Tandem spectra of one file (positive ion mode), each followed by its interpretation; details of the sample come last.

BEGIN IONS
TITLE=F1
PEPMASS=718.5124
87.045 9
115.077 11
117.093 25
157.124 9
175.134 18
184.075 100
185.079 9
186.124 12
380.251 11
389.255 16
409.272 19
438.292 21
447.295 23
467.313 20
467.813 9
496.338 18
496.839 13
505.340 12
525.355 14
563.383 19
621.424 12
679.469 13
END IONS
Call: Ion formula probably C42H73NO6P+. Another ion of the same compound would help confirm this. RT 572 s.
Annotated peaks: 87.045 = C4H7O2+; 115.077 = C6H11O2+; 157.124 = C9H17O2+; 175.134 = C9H19O3+; 563.383 = C33H56O5P+ loss of C9H17NO; 621.424 = C36H62O6P+ loss of C6H11N

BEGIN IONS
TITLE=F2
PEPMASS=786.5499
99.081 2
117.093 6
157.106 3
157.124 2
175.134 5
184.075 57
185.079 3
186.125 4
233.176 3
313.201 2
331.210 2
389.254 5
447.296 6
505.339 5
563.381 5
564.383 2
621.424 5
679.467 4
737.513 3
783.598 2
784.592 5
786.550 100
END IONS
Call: Ion formula probably C44H78NNaO7P+. Another ion of the same compound would help confirm this. RT 576 s.
Annotated peaks: 117.093 = C6H13O2+; 175.134 = C9H19O3+; 186.125 = C11H17NNa+; 233.176 = C12H25O4+; 786.550 = C44H78NNaO7P+ (precursor)

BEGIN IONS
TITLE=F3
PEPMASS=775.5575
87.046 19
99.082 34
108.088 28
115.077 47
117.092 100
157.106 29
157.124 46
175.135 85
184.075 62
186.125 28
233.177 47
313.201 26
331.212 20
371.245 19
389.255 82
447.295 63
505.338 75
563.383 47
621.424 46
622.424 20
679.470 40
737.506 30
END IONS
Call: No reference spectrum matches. Formula: undetermined. By mass alone: 157.124 C9H17O2+, 115.077 C6H11O2+, 87.046 C4H7O2+. RT 577 s.

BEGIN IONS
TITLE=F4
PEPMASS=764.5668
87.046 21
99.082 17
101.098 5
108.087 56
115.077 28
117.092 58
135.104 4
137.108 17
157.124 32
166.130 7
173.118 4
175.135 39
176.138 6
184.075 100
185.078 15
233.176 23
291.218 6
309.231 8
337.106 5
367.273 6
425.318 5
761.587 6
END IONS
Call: A weak lead: PC O-36:6, C44H78NO7P, [M+H]+. A better scan would help confirm this. RT 580 s.
Annotated peaks: 87.046 = C4H7O2+; 99.082 = C6H11O+; 101.098 = C6H13O+; 115.077 = C6H11O2+; 117.092 = C6H13O2+; 157.124 = C9H17O2+; 175.135 = C9H19O3+; 233.176 = C12H25O4+; 425.318 = C25H46O3P+

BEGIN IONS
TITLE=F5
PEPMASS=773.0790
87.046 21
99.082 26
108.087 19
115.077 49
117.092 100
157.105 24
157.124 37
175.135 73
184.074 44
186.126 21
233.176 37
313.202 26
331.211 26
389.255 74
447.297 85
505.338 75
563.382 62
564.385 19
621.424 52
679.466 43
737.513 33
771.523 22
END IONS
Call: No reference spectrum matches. Formula: undetermined. By mass alone: 87.046 C4H7O2+. RT 581 s.

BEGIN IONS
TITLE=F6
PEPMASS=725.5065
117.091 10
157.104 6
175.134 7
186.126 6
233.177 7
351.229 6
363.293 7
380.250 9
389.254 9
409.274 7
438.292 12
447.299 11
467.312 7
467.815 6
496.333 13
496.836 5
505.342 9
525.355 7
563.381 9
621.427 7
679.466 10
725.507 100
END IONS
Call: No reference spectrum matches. Formula: undetermined. Mass differences fit C2H6O to 679.466. RT 582 s.

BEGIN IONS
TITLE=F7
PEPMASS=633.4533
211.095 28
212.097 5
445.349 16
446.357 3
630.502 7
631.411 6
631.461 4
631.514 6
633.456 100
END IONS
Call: Ion C39H62NaO5+, likely [M+Na]+ of C39H62O5; structure open. Another ion of the same compound would help confirm this. RT 582 s.

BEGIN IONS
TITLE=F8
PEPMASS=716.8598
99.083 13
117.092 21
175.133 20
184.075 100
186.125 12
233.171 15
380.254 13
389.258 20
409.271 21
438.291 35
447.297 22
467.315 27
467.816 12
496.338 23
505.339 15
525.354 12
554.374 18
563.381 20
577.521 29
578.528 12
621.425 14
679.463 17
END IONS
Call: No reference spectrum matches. Formula: undetermined. RT 584 s.

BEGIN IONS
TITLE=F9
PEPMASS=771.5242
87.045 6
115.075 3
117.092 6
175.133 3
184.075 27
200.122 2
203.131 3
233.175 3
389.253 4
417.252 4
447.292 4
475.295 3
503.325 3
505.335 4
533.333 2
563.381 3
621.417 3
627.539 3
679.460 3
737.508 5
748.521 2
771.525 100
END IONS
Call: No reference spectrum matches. Formula: undetermined. By mass alone: 87.045 C4H7O2+. RT 586 s.

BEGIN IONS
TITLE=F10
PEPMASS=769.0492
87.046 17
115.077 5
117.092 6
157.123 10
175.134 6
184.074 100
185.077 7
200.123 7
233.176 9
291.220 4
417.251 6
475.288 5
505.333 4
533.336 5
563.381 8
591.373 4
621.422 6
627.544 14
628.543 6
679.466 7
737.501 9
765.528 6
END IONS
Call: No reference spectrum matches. Formula: undetermined. By mass alone: 115.077 C6H11O2+, 87.046 C4H7O2+. RT 587 s.

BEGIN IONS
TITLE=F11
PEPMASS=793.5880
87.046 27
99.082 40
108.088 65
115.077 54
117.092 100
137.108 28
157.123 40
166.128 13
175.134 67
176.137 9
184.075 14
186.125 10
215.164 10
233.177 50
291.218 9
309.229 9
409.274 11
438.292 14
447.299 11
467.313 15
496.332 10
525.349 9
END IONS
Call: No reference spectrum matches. Formula: undetermined. By mass alone: 137.108 C8H13N2+, 87.046 C4H7O2+. RT 592 s.

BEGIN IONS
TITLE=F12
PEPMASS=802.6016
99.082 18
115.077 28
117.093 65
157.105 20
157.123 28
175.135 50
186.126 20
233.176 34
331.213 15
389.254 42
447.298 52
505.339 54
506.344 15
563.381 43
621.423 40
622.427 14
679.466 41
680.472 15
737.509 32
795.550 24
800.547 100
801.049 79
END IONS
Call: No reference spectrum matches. Formula: undetermined. By mass alone: 117.093 C6H13O2+. RT 595 s.

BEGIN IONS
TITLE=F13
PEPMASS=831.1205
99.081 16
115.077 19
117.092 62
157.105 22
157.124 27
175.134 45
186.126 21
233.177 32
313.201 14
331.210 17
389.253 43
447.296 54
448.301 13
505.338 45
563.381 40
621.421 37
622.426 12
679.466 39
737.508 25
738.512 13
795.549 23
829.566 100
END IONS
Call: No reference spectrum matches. Formula: undetermined. RT 607 s.

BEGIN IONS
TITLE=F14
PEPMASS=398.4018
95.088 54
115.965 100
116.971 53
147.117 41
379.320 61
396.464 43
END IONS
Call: Ion formula probably C25H52NO2+. A better scan would help confirm this. Much of the strong signal is not assigned to this ion. RT 609 s.

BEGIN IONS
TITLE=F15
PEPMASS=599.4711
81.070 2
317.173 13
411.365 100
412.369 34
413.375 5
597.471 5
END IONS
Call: Ion C38H63O5+, likely [M+H]+ of C38H62O5; structure open. RT 611 s.
Annotated peaks: 317.173 = C19H25O4+; 411.365 = C29H47O+ loss of C9H16O4
Chance of each structure for C38H62O5 [M+H]+: CCC(CCC(C)C1CCC2C3C(=O)C=C4CC(OC(=O)CCCCCCCC(=O)O)CCC4(C)C3CCC12C)C(C)C (in silico) 0.15; none of these 0.85

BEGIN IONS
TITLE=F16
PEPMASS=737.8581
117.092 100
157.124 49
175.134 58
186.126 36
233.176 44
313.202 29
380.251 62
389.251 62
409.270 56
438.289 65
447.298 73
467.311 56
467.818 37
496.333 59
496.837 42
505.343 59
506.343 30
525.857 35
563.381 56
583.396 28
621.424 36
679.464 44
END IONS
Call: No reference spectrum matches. Formula: undetermined. RT 611 s.

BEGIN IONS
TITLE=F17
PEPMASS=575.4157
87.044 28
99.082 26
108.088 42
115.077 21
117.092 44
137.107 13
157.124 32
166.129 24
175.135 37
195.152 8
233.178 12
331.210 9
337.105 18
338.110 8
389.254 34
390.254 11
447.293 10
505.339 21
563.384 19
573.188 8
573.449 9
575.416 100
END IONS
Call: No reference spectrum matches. Formula: undetermined. By mass alone: 157.124 C9H17O2+, 87.044 C4H7O2+. RT 616 s.

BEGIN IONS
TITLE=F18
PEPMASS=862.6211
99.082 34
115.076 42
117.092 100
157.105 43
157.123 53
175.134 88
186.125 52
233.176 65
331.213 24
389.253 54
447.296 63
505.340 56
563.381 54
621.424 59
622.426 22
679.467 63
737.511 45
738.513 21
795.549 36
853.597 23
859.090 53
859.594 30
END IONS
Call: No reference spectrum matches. Formula: undetermined. RT 617 s.

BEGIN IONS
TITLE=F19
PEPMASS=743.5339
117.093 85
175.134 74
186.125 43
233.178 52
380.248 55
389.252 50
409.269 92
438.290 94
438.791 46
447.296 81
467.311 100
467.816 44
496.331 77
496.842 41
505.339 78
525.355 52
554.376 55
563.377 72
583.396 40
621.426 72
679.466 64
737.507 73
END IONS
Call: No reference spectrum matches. Formula: undetermined. By mass alone: 117.093 C6H13O2+. RT 619 s.

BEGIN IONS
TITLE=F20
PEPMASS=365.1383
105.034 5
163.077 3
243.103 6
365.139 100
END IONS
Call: Ion formula probably C20H22NaO5+. A better scan would help confirm this. RT 624 s.
Annotated peaks: 105.034 = C7H5O+; 163.077 = C10H11O2+; 243.103 = C15H15O3+ loss of C5H7NaO2; 365.139 = C20H22NaO5+ (precursor)

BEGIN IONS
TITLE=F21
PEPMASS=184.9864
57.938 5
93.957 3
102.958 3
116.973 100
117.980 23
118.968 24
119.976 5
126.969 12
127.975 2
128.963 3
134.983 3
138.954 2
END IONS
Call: Likely inorganic or metal-containing ion. RT 635 s.

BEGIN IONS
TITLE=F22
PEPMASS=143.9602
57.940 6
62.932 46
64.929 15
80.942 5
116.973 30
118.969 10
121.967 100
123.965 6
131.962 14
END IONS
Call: Likely inorganic or metal-containing ion. RT 643 s.

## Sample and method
Organism or sample type: Homo sapiens
Acquired on: maXis
Study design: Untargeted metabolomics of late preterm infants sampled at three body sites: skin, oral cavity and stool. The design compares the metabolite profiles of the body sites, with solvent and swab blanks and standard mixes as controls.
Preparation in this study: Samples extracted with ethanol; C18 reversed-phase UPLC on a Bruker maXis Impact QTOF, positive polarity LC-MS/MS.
Method: C18 RP-UPLC maXis Impact positive mode
Material: oral cavity swab
Clinical group: healthy late preterm infant
